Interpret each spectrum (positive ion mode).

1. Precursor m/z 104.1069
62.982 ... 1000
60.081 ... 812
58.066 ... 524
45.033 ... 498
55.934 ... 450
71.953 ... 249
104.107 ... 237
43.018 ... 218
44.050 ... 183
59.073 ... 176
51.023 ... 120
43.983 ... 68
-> Composition C5H14NO+; not identified further.
Assigned peaks: 104.107: C5H14NO+ (precursor); 60.081: C3H10N+ loss of C2H4O; 58.066: C3H8N+ loss of C2H6O; 45.033: C2H5O+ loss of C3H9N; 44.050: C2H6N+ loss of C3H8O; 43.018: C2H3O+ loss of C3H11N

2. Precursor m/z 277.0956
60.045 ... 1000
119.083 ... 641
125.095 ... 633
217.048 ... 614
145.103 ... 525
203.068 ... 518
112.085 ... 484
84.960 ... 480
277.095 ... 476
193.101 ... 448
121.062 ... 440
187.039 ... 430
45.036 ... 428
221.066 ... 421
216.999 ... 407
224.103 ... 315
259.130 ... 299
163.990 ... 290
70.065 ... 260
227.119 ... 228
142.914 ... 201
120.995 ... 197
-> By mass alone: 70.065 C4H8N+, 60.045 C2H6NO+. Commonly read as 70.065 (proline immonium), though other structures fit. No formula scored well. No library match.

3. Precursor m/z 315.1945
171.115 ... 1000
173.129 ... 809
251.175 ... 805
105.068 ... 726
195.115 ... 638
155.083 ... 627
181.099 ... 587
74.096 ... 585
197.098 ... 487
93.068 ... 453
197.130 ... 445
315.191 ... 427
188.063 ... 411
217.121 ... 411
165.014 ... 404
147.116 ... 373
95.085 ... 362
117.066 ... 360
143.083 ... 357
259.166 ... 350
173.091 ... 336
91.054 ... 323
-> Composition C20H27O3+; not identified further. A better scan would help confirm this. Some main peaks are unassigned, so the spectrum may be mixed.

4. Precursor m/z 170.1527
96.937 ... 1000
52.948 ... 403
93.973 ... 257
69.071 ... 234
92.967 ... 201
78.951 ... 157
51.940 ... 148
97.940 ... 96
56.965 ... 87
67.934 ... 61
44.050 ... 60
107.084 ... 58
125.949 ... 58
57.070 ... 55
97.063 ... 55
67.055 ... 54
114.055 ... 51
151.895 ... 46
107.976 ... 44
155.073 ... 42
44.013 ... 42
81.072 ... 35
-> By mass alone: 67.055 C5H7+, 57.070 C4H9+, 44.050 C2H6N+. No formula scored well. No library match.

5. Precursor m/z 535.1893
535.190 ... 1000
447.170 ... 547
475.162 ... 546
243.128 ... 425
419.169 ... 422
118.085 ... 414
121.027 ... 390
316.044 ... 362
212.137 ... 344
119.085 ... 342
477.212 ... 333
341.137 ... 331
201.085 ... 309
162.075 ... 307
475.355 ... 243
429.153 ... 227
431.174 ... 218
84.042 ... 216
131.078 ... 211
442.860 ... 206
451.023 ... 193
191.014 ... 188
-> By mass alone: 118.085 C5H12NO2+. No formula scored well. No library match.

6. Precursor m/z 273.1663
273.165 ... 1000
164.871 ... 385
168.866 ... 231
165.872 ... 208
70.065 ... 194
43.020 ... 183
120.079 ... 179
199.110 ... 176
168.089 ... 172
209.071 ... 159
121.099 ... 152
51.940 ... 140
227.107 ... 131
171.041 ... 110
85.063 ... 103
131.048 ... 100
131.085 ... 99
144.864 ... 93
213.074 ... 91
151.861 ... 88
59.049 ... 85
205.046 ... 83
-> By mass alone: 131.085 C10H11+, 70.065 C4H8N+, 59.049 C3H7O+. Commonly read as 70.065 (proline immonium), though other structures fit. No formula scored well. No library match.

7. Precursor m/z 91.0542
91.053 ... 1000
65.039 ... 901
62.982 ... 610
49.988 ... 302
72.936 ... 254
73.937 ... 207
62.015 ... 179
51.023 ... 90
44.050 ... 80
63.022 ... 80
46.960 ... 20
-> Best ion formula, uncertain: C7H7+. This spectrum alone may not be enough to confirm it.

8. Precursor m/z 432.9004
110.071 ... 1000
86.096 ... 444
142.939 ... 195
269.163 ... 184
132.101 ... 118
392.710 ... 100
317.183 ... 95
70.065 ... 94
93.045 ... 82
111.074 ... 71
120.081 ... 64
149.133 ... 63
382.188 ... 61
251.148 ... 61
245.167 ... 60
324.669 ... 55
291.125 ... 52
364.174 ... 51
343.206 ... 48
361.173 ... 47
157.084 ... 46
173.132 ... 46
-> By mass alone: 149.133 C11H17+, 120.081 C8H10N+, 86.096 C5H12N+, 70.065 C4H8N+. Commonly read as 86.096 (leucine or isoleucine immonium), though other structures fit. No formula scored well. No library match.

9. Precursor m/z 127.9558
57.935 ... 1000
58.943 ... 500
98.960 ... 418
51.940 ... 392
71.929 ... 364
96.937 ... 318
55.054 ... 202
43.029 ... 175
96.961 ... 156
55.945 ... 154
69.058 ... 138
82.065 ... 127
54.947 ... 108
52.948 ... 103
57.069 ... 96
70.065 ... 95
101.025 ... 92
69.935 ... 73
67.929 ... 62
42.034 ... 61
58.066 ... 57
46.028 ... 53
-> Reads as inorganic or metal-containing ion.

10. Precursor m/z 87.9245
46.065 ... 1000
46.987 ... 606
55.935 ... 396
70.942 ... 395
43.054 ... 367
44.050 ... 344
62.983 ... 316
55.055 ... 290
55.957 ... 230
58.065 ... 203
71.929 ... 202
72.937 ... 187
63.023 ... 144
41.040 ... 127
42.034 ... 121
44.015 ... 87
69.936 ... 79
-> Reads as inorganic or metal-containing ion. A better scan would help confirm this.

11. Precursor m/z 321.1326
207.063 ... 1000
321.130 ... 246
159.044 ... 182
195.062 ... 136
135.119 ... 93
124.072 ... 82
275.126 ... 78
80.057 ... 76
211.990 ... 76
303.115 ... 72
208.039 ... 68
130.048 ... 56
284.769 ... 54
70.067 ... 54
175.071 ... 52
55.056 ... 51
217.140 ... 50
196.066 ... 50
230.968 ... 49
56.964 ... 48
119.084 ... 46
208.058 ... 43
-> Likely mycophenolic acid, COc1c(C)c2c(c(O)c1CC=C(C)CCC(=O)O)C(=O)OC2 or a close isomer (C17H20O6, [M+H]+).
Structure candidates for C17H20O6 [M+H]+, most likely first: 0.19 COc1c(C)c2c(c(O)c1CCC(C)=CCC(=O)O)C(=O)OC2; 0.10 COc1c(C)c2c(c(O)c1CCC=CCCC(=O)O)C(=O)OC2; 0.09 mycophenolic acid, COc1c(C)c2c(c(O)c1CC=C(C)CCC(=O)O)C(=O)OC2; 0.05 COc1c(C)c2c(c(O)c1CC=C(C)CCC(=O)O)C(=O)CO2; 0.05 COc1c(C)c2c(c(O)c1CC=CCCCC(=O)O)C(=O)OC2; 0.52 something else
Assigned peaks: 321.130: C17H21O6+ (precursor); 275.126: C16H19O4+ loss of CH2O2; 207.063: C11H11O4+; 159.044: C10H7O2+; 119.084: C9H11+

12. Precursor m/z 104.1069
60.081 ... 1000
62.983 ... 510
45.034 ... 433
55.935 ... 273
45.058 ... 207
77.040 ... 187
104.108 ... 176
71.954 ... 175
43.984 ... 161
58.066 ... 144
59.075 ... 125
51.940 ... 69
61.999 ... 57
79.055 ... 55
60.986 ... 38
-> Likely Choline, C[N+](C)(C)CCO (C5H14NO, [M]+). Class: Organonitrogen compounds.
Structure candidates for C5H14NO [M]+, most likely first: 0.85 Choline, C[N+](C)(C)CCO; 0.15 something else
Assigned peaks: 60.081: C3H10N+ protonated trimethylamine; 58.066: C3H8N+ dimethyliminium; 45.034: C2H5O+ loss of C3H9N

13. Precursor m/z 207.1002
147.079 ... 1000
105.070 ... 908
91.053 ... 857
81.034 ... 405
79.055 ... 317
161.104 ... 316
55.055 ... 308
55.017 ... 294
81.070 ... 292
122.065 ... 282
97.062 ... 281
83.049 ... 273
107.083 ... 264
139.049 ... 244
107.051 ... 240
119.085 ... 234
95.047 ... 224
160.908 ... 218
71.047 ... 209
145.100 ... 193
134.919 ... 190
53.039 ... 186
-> Best ion formula, uncertain: C12H15O3+.
Assigned peaks: 147.079: C10H11O+ loss of C2H4O2; 145.100: C11H13+ loss of CH2O3; 119.085: C9H11+ loss of C3H4O3; 105.070: C8H9+; 91.053: C7H7+; 83.049: C5H7O+; 81.070: C6H9+; 81.034: C5H5O+; 79.055: C6H7+; 55.055: C4H7+; 55.017: C3H3O+; 53.039: C4H5+

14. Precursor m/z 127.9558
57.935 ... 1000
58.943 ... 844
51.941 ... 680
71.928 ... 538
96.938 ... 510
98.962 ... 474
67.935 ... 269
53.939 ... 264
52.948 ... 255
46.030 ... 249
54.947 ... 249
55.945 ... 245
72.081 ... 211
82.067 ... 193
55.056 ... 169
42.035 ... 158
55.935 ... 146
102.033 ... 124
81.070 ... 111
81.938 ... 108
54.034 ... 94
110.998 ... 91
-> Reads as inorganic or metal-containing ion.

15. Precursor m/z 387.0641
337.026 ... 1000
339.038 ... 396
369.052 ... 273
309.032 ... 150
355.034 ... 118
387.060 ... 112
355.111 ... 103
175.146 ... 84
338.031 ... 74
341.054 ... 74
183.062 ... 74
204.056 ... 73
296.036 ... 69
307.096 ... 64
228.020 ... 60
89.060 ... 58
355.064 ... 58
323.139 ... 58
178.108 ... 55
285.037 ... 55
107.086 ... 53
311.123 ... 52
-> Best ion formula, uncertain: C20H16ClO6+.
Assigned peaks: 387.060: C20H16ClO6+ (precursor); 369.052: C20H14ClO5+ loss of H2O; 355.034: C19H12ClO5+ loss of CH4O; 337.026: C19H10ClO4+ loss of CH6O2; 309.032: C18H10ClO3+ loss of C2H6O3; 307.096: C19H15O4+ loss of CHClO2; 285.037: C15H9O6+; 107.086: C8H11+; 89.060: C4H9O2+

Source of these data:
Sample origin: Homo sapiens
Instrument: 6545 Q-TOF LC/MS
Study: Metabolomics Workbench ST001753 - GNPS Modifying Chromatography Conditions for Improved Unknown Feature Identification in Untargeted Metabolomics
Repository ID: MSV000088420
